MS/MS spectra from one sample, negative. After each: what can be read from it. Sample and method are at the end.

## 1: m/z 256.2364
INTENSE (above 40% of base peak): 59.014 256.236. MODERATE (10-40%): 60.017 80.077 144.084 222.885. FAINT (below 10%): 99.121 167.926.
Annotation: Likely formula C16H32O2 ([M-H]-, ion C16H31O2-). The selected precursor is its M+1 isotope peak. (p = 0.72). RT = 1037 s Energy setting: 35.

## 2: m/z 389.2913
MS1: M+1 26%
INTENSE (above 40% of base peak): 59.014 [C2H3O2-]. MODERATE (10-40%): 240.298. FAINT (below 10%): 99.059 122.077 156.166 196.850 240.206.
Annotation: The ion is C21H41O6-. This scan alone may not settle the call. (p = 0.94). RT = 1037 s Energy setting: 35.

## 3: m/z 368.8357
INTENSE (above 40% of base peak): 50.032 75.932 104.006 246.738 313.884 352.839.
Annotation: Reads as inorganic or metal-containing ion. (p = 0.65). RT = 1037 s Energy setting: 35.

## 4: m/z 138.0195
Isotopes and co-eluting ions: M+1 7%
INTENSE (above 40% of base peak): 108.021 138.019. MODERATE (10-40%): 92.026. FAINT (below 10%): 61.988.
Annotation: The ion is C6H4NO3-. RT = 1038 s Energy setting: 35.

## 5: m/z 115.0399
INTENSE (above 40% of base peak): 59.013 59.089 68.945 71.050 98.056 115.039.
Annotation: The ion is C5H7O3-. This scan alone may not settle the call. The spectrum may be mixed. RT = 1038 s Energy setting: 35.

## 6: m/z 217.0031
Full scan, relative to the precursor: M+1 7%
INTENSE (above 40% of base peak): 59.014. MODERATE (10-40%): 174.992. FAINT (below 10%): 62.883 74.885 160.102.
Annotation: Precursor loses C2H2O to 174.992. Tentative formulas, best first: C4H11O6P2- (67% of fragment height). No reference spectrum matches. RT = 1040 s Energy setting: 35.

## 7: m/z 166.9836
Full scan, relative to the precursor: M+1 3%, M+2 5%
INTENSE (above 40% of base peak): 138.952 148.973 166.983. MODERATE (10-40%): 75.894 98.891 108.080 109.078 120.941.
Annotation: Reads as inorganic or metal-containing ion. This scan alone may not settle the call. (p = 0.78). RT = 1040 s Energy setting: 35.

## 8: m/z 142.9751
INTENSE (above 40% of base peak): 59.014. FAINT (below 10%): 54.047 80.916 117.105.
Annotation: Best ion formula, uncertain: C2H4ClO5-. This ion alone may not settle the call. (p = 0.68) The spectrum may be mixed. RT = 1040 s Energy setting: 35.

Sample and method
Source: Vibrio cholerae
MS platform: Thermo Fusion Orbitrap
Strain: N16961 background
Material: bacterial cells
Method: hilic neg
This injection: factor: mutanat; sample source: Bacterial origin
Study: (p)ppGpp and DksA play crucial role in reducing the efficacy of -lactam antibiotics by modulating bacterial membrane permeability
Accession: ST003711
